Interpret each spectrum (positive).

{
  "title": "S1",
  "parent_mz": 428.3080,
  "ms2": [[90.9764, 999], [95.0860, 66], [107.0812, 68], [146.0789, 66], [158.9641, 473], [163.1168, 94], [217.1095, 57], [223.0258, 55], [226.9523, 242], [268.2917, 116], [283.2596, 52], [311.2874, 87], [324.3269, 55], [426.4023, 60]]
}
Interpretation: Small ions: 107.0812 C3H11N2O2+, 95.0860 C7H11+. Formula: undetermined. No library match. Observed at 6.6 min.

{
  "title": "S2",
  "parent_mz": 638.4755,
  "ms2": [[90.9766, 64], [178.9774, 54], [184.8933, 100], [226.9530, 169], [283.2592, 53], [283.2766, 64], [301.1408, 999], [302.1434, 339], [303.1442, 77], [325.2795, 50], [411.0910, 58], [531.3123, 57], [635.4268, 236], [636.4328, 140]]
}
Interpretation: Best ion formula, uncertain: C33H69NO8P+. Observed at 6.5 min.

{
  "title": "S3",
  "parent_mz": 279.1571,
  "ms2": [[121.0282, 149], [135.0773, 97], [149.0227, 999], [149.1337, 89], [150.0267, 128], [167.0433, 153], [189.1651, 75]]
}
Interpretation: Best ion formula, uncertain: C14H24NaO4+. A better scan would help confirm this. Observed at 6.5 min.

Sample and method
Instrument: maXis
Run type: medium control
Extract: methanol
Time: 72 h anaerobic incubation
Medium: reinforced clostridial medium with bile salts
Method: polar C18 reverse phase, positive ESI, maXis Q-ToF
Strain: Bifidobacterium breve EX336960VC18
Study: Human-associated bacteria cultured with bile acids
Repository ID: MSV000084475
